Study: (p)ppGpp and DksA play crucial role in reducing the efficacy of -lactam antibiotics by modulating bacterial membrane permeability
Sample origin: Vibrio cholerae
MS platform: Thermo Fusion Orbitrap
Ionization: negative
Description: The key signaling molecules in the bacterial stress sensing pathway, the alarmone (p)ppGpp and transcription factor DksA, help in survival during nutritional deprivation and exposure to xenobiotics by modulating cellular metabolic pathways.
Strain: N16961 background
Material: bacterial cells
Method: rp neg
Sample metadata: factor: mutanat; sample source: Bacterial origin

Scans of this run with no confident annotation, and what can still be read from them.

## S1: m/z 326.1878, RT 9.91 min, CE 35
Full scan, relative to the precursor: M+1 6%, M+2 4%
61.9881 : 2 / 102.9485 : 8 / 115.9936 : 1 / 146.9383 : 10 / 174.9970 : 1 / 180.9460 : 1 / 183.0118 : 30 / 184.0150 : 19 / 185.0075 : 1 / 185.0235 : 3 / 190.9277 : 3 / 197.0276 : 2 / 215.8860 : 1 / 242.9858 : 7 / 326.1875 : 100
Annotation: The ion is C18H29O3S-. The selected precursor is its M+1 isotope peak.

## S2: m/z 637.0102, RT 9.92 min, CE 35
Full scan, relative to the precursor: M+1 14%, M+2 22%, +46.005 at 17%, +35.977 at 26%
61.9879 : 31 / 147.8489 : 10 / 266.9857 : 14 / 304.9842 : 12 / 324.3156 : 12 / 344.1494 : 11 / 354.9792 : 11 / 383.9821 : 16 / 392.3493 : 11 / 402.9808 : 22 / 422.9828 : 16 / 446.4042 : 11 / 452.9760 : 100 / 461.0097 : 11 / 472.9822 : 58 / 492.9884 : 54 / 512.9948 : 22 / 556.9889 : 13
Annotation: Reads as inorganic or metal-containing ion. (p = 0.80)

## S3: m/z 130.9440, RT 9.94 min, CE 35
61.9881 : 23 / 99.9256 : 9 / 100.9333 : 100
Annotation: Reads as inorganic or metal-containing ion. (p = 0.80)

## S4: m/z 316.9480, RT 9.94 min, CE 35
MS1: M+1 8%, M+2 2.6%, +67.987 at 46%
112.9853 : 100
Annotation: Reads as inorganic or metal-containing ion. (p = 0.80)

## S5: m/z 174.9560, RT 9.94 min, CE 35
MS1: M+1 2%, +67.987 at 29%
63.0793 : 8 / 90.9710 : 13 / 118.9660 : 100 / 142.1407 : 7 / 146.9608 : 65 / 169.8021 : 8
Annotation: Reads as calcium adduct ion (CaC3H3O6-). (p = 0.89)

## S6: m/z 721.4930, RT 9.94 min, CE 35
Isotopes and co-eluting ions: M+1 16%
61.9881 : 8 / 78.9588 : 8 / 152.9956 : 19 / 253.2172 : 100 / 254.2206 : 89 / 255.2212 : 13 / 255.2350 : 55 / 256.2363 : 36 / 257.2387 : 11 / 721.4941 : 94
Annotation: The ion is C38H72O10P-. The selected precursor is its M+2 isotope peak.

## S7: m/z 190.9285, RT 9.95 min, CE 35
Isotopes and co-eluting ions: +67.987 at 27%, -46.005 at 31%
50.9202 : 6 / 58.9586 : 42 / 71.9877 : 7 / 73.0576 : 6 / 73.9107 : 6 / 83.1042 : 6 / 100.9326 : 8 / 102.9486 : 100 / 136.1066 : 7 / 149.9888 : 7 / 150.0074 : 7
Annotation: Reads as inorganic or metal-containing ion. (p = 0.80)

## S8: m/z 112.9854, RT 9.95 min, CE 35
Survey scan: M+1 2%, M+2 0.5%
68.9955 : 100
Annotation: [M-H]- of C2HF3O2, probably Trifluoroacetic acid, O=C(O)C(F)(F)F. Likely class: Carboxylic acids and derivatives. (p = 0.81).
Structure candidates for C2HF3O2 [M-H]-, most likely first: Trifluoroacetic acid, O=C(O)C(F)(F)F, p=0.81; something else, p=0.19

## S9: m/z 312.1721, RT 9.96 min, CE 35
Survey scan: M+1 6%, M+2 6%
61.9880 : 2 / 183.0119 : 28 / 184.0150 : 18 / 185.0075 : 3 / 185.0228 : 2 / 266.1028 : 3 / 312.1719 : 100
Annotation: Ion C17H27O3S-, likely [M-H]- of C17H28O3S; structure open. Likely class: Benzene and substituted derivatives. The selected precursor is its M+1 isotope peak. (p = 0.93)

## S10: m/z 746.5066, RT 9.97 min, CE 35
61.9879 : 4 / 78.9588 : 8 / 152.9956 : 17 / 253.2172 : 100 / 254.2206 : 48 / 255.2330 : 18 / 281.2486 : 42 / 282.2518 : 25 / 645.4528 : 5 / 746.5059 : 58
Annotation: Tentative composition C40H74O10P-.

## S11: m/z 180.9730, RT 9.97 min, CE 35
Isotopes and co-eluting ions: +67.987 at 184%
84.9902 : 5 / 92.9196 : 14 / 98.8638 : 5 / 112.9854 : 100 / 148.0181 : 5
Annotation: [M-H+HCOONa]- of C2HF3O2; best candidate, uncertain: Trifluoroacetic acid, O=C(O)C(F)(F)F. Another ion of the same compound would help confirm this. (p = 0.65)

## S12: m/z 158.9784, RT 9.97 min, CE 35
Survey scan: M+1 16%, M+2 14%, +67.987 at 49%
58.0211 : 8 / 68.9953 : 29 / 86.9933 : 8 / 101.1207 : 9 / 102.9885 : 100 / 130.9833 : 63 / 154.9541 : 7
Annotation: Reads as magnesium adduct ion (MgC3H3O6-). This scan alone may not settle the call. (p = 0.84)

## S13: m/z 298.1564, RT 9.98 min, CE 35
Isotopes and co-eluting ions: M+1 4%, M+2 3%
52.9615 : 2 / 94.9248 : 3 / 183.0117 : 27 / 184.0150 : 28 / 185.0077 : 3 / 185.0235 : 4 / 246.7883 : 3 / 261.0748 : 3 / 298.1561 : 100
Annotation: The ion is C16H25O3S-. The selected precursor is its M+1 isotope peak.

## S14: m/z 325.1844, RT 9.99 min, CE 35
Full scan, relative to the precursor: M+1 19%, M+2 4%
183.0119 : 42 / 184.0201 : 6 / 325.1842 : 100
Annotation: [M-H]- of C18H30O3S; a weak lead is 4-dodecan-6-ylbenzenesulfonic acid, CCCCCCC(CCCCC)c1ccc(S(=O)(=O)O)cc1 or something close to it. Likely class: Benzene and substituted derivatives. (p = 0.52).
Structure candidates for C18H30O3S [M-H]-, most likely first: 4-dodecan-3-ylbenzenesulfonic acid, CCCCCCCCCC(CC)c1ccc(S(=O)(=O)O)cc1, p=0.30; 4-dodecan-2-ylbenzenesulfonic acid, CCCCCCCCCCC(C)c1ccc(S(=O)(=O)O)cc1, p=0.09; 4-dodecan-6-ylbenzenesulfonic acid, CCCCCCC(CCCCC)c1ccc(S(=O)(=O)O)cc1, p=0.03; 4-(4,6,8-trimethylnonan-3-yl)benzenesulfonic acid, CCC(c1ccc(S(=O)(=O)O)cc1)C(C)CC(C)CC(C)C, p=0.03; something else, p=0.55

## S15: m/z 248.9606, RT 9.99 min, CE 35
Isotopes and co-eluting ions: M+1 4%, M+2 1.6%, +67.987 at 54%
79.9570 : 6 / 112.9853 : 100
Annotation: Reads as inorganic or metal-containing ion. This scan alone may not settle the call. (p = 0.78)

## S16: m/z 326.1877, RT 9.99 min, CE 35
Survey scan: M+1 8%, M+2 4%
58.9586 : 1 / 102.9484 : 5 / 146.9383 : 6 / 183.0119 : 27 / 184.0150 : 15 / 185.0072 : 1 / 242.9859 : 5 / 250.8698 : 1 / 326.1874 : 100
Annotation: The ion is C18H29O3S-. The selected precursor is its M+1 isotope peak.

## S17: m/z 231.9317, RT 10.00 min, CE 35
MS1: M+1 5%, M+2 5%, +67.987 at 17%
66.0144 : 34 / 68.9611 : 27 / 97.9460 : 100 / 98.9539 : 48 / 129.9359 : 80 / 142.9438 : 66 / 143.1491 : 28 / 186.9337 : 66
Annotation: Reads as inorganic or metal-containing ion. (p = 0.80)

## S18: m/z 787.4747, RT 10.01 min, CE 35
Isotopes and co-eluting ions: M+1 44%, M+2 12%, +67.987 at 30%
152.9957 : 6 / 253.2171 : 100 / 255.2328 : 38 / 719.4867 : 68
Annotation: Tentative composition C39H73NaO12P-.

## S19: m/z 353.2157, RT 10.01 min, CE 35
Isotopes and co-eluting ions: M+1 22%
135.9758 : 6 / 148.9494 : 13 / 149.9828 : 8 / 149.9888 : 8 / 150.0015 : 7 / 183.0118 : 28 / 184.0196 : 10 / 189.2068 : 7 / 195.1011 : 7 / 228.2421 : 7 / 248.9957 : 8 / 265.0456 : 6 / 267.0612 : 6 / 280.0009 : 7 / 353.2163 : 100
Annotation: The ion is C20H33O3S-. This scan alone may not settle the call.

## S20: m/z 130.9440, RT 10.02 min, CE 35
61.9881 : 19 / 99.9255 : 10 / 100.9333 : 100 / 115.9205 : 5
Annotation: Reads as inorganic or metal-containing ion. (p = 0.80)

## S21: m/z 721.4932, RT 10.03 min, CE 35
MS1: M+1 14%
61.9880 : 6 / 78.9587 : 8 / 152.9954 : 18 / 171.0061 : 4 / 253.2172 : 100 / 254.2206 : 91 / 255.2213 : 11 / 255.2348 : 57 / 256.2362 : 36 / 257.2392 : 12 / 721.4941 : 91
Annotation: The ion is C38H72O10P-. The selected precursor is its M+2 isotope peak.

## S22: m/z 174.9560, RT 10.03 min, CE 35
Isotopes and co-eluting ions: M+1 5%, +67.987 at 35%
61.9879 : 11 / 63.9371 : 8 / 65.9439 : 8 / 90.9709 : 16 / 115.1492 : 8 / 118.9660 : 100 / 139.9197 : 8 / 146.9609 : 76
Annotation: Reads as calcium adduct ion (CaC3H3O6-). (p = 0.89)

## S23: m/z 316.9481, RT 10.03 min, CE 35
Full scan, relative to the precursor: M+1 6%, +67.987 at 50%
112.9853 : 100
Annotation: Reads as inorganic or metal-containing ion. (p = 0.80)

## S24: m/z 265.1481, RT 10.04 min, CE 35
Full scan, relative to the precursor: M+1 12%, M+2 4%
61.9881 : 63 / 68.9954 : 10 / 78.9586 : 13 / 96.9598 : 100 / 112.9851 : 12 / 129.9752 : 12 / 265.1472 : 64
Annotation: The ion is C12H25O4S-.

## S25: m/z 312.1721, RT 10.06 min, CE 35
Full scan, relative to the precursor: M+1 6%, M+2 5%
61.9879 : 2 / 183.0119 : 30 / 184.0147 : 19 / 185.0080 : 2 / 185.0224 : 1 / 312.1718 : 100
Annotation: Ion C17H27O3S-, likely [M-H]- of C17H28O3S; structure open. The selected precursor is its M+1 isotope peak. (p = 0.93)
